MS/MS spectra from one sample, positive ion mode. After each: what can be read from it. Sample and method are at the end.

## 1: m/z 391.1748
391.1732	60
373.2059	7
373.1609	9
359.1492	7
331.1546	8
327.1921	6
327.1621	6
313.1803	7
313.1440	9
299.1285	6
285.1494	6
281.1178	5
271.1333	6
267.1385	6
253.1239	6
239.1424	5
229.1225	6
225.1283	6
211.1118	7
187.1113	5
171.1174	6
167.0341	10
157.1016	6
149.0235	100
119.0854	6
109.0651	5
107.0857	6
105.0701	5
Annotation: Ranked ion formulas (unconfirmed): C21H27O7+ (78% of fragment height). Top candidate: [M+H]+ of C21H26O7. Under C21H27O7+: main product ions: 359.1492 C20H23O6+, 331.1546 C19H23O5+, 313.1803 C20H25O3+, 313.1440 C19H21O4+, 299.1285 C18H19O4+, 285.1494 C18H21O3+, 281.1178 C18H17O3+, 271.1333 C17H19O3+, 267.1385 C18H19O2+, 239.1424 C17H19O+, 229.1225 C15H17O2+, 225.1283 C16H17O+, 211.1118 C15H15O+, 187.1113 C13H15O+, 171.1174 C13H15+, 167.0341 C8H7O4+, 157.1016 C12H13+, 149.0235 C8H5O3+, 119.0854 C9H11+, 109.0651 C7H9O+, 107.0857 C8H11+, 105.0701 C8H9+. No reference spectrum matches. It comes off at 496 s.

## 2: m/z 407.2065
407.2057	100	C22H31O7+ (precursor)
389.1976	46	C22H29O6+
375.1415	36
371.2775	69
357.1687	42
329.1737	52
329.1365	41
315.1577	38
311.1636	45	C20H23O3+
297.1474	34
287.1622	35
287.1270	32
283.1684	36
269.1513	36
269.1163	34
255.1375	49	C17H19O2+
227.1078	37	C15H15O2+
199.1117	42	C14H15O+
173.0961	36
159.1169	35	C12H15+
157.1009	35	C12H13+
145.1009	31	C11H13+
135.0802	30	C9H11O+
131.0852	31	C10H11+
123.0801	30	C8H11O+
107.0853	32	C8H11+
93.0700	34	C7H9+
81.0702	34	C6H9+
Annotation: C22H31O7+; most likely C22H30O7 as [M+H]+. No structure assigned. It comes off at 516 s.

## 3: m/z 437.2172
437.2231	75
405.1464	76
387.1815	71	C22H27O6+
359.1885	92
345.1702	66	C20H25O5+
341.1755	90	C21H25O4+
327.1592	89	C20H23O4+
313.1811	63	C20H25O3+
313.1444	70
281.1544	74
253.1218	62
239.1437	71	C17H19O+
239.1073	70	C16H15O2+
229.1227	63	C15H17O2+
213.1277	68	C15H17O+
201.0911	61	C13H13O2+
173.0962	71
171.1171	75	C13H15+
159.0807	65	C11H11O+
143.0857	63	C11H11+
135.0806	60	C9H11O+
133.1011	82	C10H13+
123.0807	61	C8H11O+
119.0855	78	C9H11+
109.1015	61	C8H13+
109.0651	74	C7H9O+
107.0855	100	C8H11+
93.0699	80	C7H9+
Annotation: C23H33O8+; most likely C23H32O8 as [M+H]+. No structure assigned. It comes off at 503 s.

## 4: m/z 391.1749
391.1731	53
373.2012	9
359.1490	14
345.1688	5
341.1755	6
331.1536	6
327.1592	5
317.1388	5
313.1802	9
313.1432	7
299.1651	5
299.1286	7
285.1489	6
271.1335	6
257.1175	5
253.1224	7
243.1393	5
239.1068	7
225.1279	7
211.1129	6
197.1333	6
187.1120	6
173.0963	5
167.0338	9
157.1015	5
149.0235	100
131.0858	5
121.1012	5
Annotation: Losses from the precursor: CH4O to 359.1490. Ranked ion formulas (unconfirmed): C21H27O7+ (87% of fragment height). Top candidate: [M+H]+ of C21H26O7. Under C21H27O7+: fragments: 359.1490 C20H23O6+, 331.1536 C19H23O5+, 327.1592 C20H23O4+, 317.1388 C18H21O5+, 313.1802 C20H25O3+, 313.1432 C19H21O4+, 299.1651 C19H23O3+, 299.1286 C18H19O4+, 285.1489 C18H21O3+, 271.1335 C17H19O3+, 257.1175 C16H17O3+, 253.1224 C17H17O2+, 243.1393 C16H19O2+, 239.1068 C16H15O2+, 225.1279 C16H17O+, 211.1129 C15H15O+, 197.1333 C15H17+, 187.1120 C13H15O+, 167.0338 C8H7O4+, 157.1015 C12H13+, 149.0235 C8H5O3+, 131.0858 C10H11+, 121.1012 C9H13+. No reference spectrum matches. It comes off at 519 s.

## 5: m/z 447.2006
447.2030	100	C24H31O8+ (precursor)
429.1931	8
415.1765	7	C23H27O7+
411.2219	6
397.2026	5
369.2094	5
355.1564	5
351.1609	6	C22H23O4+
267.1390	5	C18H19O2+
225.1289	6
201.0914	7	C13H13O2+
199.1127	7	C14H15O+
171.1181	7
161.0968	6	C11H13O+
159.0815	6	C11H11O+
147.0809	5	C10H11O+
145.1022	6	C11H13+
135.0811	5	C9H11O+
133.1016	8	C10H13+
123.0813	5	C8H11O+
121.1019	7	C9H13+
119.0857	10	C9H11+
109.0650	8	C7H9O+
107.0861	6	C8H11+
105.0704	7	C8H9+
95.0859	8	C7H11+
93.0703	7	C7H9+
81.0701	9	C6H9+
Annotation: Composition C24H31O8+; not identified further. This scan alone may not settle the call. It comes off at 515 s.

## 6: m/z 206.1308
206.1311	100	C10H21ClNO+ (precursor)
188.1154	2
170.1541	14	C10H20NO+
160.1207	2
153.1276	26
152.1440	1
135.1169	39
128.1434	4	C8H18N+
128.1073	3	C7H14NO+
122.0606	2
114.0915	13	C6H12NO+
111.1170	18	C8H15+
111.0807	8	C7H11O+
109.1013	7	C8H13+
107.0856	17	C8H11+
100.0758	17	C5H10NO+
97.0649	18	C6H9O+
95.0857	15	C7H11+
93.0701	13	C7H9+
88.0760	3	C4H10NO+
86.0966	2	C5H12N+
86.0602	9	C4H8NO+
85.1013	1
84.0810	2	C5H10N+
83.0857	12	C6H11+
83.0493	4	C5H7O+
81.0701	12	C6H9+
79.0545	4	C6H7+
Annotation: Tentative composition C10H21ClNO+. It comes off at 518 s.

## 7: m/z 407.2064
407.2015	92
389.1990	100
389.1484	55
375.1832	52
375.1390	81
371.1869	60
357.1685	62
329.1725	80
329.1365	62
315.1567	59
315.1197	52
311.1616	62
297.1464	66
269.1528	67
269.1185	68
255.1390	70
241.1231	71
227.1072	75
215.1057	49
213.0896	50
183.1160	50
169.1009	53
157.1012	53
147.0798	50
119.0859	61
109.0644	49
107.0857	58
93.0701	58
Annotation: Tentative composition C22H31O7+. It comes off at 491 s.

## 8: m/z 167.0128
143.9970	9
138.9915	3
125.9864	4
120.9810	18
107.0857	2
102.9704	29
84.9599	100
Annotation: Reads as inorganic or metal-containing ion. It comes off at 507 s.

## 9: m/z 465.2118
465.2137	100	C24H33O9+ (precursor)
433.1911	17
415.1738	10
369.1708	12	C22H25O5+
327.1592	14	C20H23O4+
295.1328	11
281.1533	11	C19H21O2+
201.0912	12	C13H13O2+
199.1125	10	C14H15O+
197.0962	10	C14H13O+
189.0912	10	C12H13O2+
183.1174	10	C14H15+
173.0963	12
171.1174	13	C13H15+
157.1014	14	C12H13+
151.0757	11	C9H11O2+
149.0962	11	C10H13O+
149.0599	10	C9H9O2+
145.1015	13	C11H13+
135.0804	12	C9H11O+
133.1015	11	C10H13+
121.1013	12	C9H13+
121.0648	10	C8H9O+
119.0857	12	C9H11+
109.0651	10	C7H9O+
107.0856	14	C8H11+
95.0493	10	C6H7O+
93.0701	11	C7H9+
Annotation: C24H33O9+; most likely C24H32O9 as [M+H]+. No structure assigned. This scan alone may not settle the call. It comes off at 506 s.

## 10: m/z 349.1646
349.1632	100	C19H25O6+ (precursor)
331.1910	32
331.1539	21	C19H23O5+
317.1761	16
317.1389	23	C18H21O5+
303.1594	24	C18H23O4+
299.1649	16
289.1443	23	C17H21O4+
285.1852	20
285.1491	16	C18H21O3+
271.1667	17
271.1332	30	C17H19O3+
257.1552	16
257.1167	20	C16H17O3+
253.1227	16	C17H17O2+
243.1386	29	C16H19O2+
229.1227	29	C15H17O2+
211.1126	21	C15H15O+
201.1280	20	C14H17O+
197.1328	18	C15H17+
187.1120	18	C13H15O+
185.1324	16	C14H17+
183.1168	19	C14H15+
171.1171	18	C13H15+
159.1172	17	C12H15+
157.1016	17	C12H13+
133.1011	19	C10H13+
119.0857	17	C9H11+
Annotation: Composition C19H25O6+; not identified further. It comes off at 496 s.

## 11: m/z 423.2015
405.1948	65
391.1817	69
373.1635	77
345.1704	100	C20H25O5+
331.1547	69	C19H23O5+
327.1595	88	C20H23O4+
313.1444	93	C19H21O4+
299.1654	77	C19H23O3+
285.1490	89	C18H21O3+
271.1331	87	C17H19O3+
267.1386	78
253.1221	72
243.1383	74	C16H19O2+
229.1224	70	C15H17O2+
225.1276	72	C16H17O+
211.1120	67	C15H15O+
185.0966	70	C13H13O+
173.0963	88
161.0961	73	C11H13O+
157.1008	77	C12H13+
149.0961	70	C10H13O+
135.0804	71	C9H11O+
133.1009	73	C10H13+
121.1014	68	C9H13+
109.0650	80	C7H9O+
107.0858	72	C8H11+
95.0492	66	C6H7O+
93.0700	70	C7H9+
Annotation: C22H31O8+; most likely C22H30O8 as [M+H]+. No structure assigned. It comes off at 491 s.

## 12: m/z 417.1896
401.1985	98
387.1855	94
387.1434	70	C21H23O7+
369.1706	70	C22H25O5+
359.1856	92	C21H27O5+
341.1756	100	C21H25O4+
327.1597	80	C20H23O4+
313.1806	66	C20H25O3+
299.1636	68	C19H23O3+
295.1695	69	C20H23O2+
285.1487	66	C18H21O3+
281.1538	68	C19H21O2+
267.1388	65	C18H19O2+
239.1064	69	C16H15O2+
187.1121	66	C13H15O+
183.1174	73	C14H15+
173.0969	79
157.1014	79	C12H13+
145.1013	89	C11H13+
133.1015	70	C10H13+
121.1013	79	C9H13+
119.0854	91	C9H11+
109.0650	71	C7H9O+
107.0856	90	C8H11+
105.0701	74	C8H9+
95.0856	84	C7H11+
95.0494	70	C6H7O+
81.0703	73	C6H9+
Annotation: Tentative composition C23H29O7+. This scan alone may not settle the call. It comes off at 504 s.

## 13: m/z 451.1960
451.1978	100	C23H31O9+ (precursor)
419.1685	12
401.2021	12
383.1883	10
355.1931	10
313.1447	8	C19H21O4+
295.1705	9	C20H23O2+
271.1346	10
229.1231	9	C15H17O2+
201.0915	9	C13H13O2+
189.0914	9	C12H13O2+
185.0971	9	C13H13O+
173.0968	10
171.1171	8	C13H15+
163.0761	9	C10H11O2+
161.0965	11	C11H13O+
159.1174	8	C12H15+
135.0812	10	C9H11O+
133.1015	12	C10H13+
131.0862	9	C10H11+
121.1016	9	C9H13+
119.0860	11	C9H11+
107.0856	11	C8H11+
105.0703	9	C8H9+
95.0856	12	C7H11+
95.0495	8	C6H7O+
93.0703	9	C7H9+
81.0703	10	C6H9+
Annotation: Tentative composition C23H31O9+. This scan alone may not settle the call. It comes off at 501 s.

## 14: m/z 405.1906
405.1900	100	C22H29O7+ (precursor)
387.1777	14
373.1664	12	C21H25O6+
369.2079	9
355.1919	9
355.1562	11
345.1713	13	C20H25O5+
327.1597	17	C20H23O4+
313.1432	9	C19H21O4+
309.1485	11	C20H21O3+
295.1699	9	C20H23O2+
295.1332	10	C19H19O3+
285.1490	9	C18H21O3+
281.1537	11	C19H21O2+
267.1383	15	C18H19O2+
239.1074	9	C16H15O2+
225.1273	12	C16H17O+
197.1328	9	C15H17+
183.1168	9	C14H15+
171.1169	9	C13H15+
145.1016	9	C11H13+
143.0850	9	C11H11+
123.0804	9	C8H11O+
119.0859	9	C9H11+
109.0650	9	C7H9O+
107.0857	10	C8H11+
95.0493	9	C6H7O+
83.0495	10	C5H7O+
Annotation: C22H29O7+; most likely C22H28O7 as [M+H]+. No structure assigned. It comes off at 504 s.

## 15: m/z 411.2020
361.1649	83	C20H25O6+
333.1701	93	C19H25O5+
319.1549	67	C18H23O5+
315.1596	84	C19H23O4+
301.1443	100	C18H21O4+
287.1282	60
283.1333	75	C18H19O3+
273.1494	86	C17H21O3+
259.1335	56	C16H19O3+
255.1393	73
245.1167	67	C15H17O3+
241.1226	78
227.1434	64	C16H19O+
213.1269	78	C15H17O+
203.1072	59	C13H15O2+
199.1120	56	C14H15O+
187.1113	65	C13H15O+
185.1333	59	C14H17+
173.0962	56
171.1168	57	C13H15+
159.0810	64	C11H11O+
157.1012	66	C12H13+
135.0807	61	C9H11O+
119.0853	71	C9H11+
109.0649	86	C7H9O+
107.0856	62	C8H11+
105.0700	58	C8H9+
95.0855	56	C7H11+
Annotation: C21H31O8+; most likely C21H30O8 as [M+H]+. No structure assigned. It comes off at 490 s.

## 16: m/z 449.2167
431.2070	64	C24H31O7+
417.1980	91
399.1802	90	C23H27O6+
371.1864	67	C22H27O5+
339.1600	55	C21H23O4+
325.1436	66
311.1646	66	C20H23O3+
297.1491	100	C19H21O3+
293.1547	66
227.1072	64	C15H15O2+
199.1120	71	C14H15O+
197.1329	67	C15H17+
195.1175	55	C15H15+
173.0962	76
171.1171	81	C13H15+
163.0754	64	C10H11O2+
157.1015	73	C12H13+
145.1017	65	C11H13+
135.0807	58	C9H11O+
133.1015	74	C10H13+
123.0807	81	C8H11O+
119.0853	94	C9H11+
109.0650	76	C7H9O+
107.0858	55	C8H11+
105.0700	81	C8H9+
95.0857	58	C7H11+
95.0495	69	C6H7O+
83.0495	59	C5H7O+
Annotation: C24H33O8+; most likely C24H32O8 as [M+H]+. No structure assigned. It comes off at 508 s.

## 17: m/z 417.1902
417.1910	100	C23H29O7+ (precursor)
399.2191	8
399.1784	6
385.1652	6	C22H25O6+
373.2005	6	C22H29O5+
367.1929	6
353.2126	6
339.1603	7	C21H23O4+
227.1080	6
173.0969	6
169.1017	7	C13H13+
163.0760	6	C10H11O2+
159.1175	6	C12H15+
157.1019	7	C12H13+
151.0757	6	C9H11O2+
149.0966	6	C10H13O+
147.0809	6	C10H11O+
145.1016	6	C11H13+
135.0806	7	C9H11O+
133.1016	6	C10H13+
125.0599	6	C7H9O2+
121.1016	8	C9H13+
109.1015	6	C8H13+
109.0654	6	C7H9O+
107.0855	10	C8H11+
105.0702	7	C8H9+
93.0700	9	C7H9+
81.0702	7	C6H9+
Annotation: Tentative composition C23H29O7+. It comes off at 525 s.

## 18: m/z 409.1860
409.1856	100	C21H29O8+ (precursor)
377.1562	24
331.1543	21	C19H23O5+
317.1387	16	C18H21O5+
313.1802	19	C20H25O3+
299.1281	18	C18H19O4+
285.1487	20	C18H21O3+
271.1335	25	C17H19O3+
257.1169	22	C16H17O3+
229.1236	19	C15H17O2+
225.1281	16	C16H17O+
211.1123	20	C15H15O+
203.1065	17	C13H15O2+
187.1115	17	C13H15O+
173.0956	19
171.1171	20	C13H15+
161.0962	19	C11H13O+
159.1168	19	C12H15+
159.0810	17	C11H11O+
145.1014	17	C11H13+
133.1018	17	C10H13+
123.0806	17	C8H11O+
121.1015	16	C9H13+
119.0855	19	C9H11+
109.0651	17	C7H9O+
95.0857	17	C7H11+
83.0494	16	C5H7O+
81.0702	18	C6H9+
Annotation: Tentative composition C21H29O8+. It comes off at 524 s.

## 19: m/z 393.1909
393.1902	100	C21H29O7+ (precursor)
375.1807	31	C21H27O6+
361.1647	35	C20H25O6+
343.1537	30	C20H23O5+
333.1701	25	C19H25O5+
315.1591	45	C19H23O4+
301.1440	33	C18H21O4+
297.1491	28	C19H21O3+
287.1646	27	C18H23O3+
283.1331	38	C18H19O3+
273.1492	27	C17H21O3+
269.1540	35	C18H21O2+
269.1179	23
255.1384	44	C17H19O2+
241.1234	29	C16H17O2+
227.1438	25	C16H19O+
227.1078	25	C15H15O2+
213.1273	25	C15H17O+
199.1124	25	C14H15O+
173.0963	24
171.1173	28	C13H15+
159.1173	20	C12H15+
157.1013	23	C12H13+
145.1016	22	C11H13+
119.0857	26	C9H11+
107.0856	21	C8H11+
105.0700	24	C8H9+
81.0700	26	C6H9+
Annotation: C21H29O7+; most likely C21H28O7 as [M+H]+. No structure assigned. It comes off at 508 s.

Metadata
Source given for the study: environmental samples
Mass spectrometer: Q Exactive
Material: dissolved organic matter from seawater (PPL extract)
Extract: solid phase extraction (PPL), methanol
Method: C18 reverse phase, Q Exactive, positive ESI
Study: Lab ETNP 2017 and 2018
Accession: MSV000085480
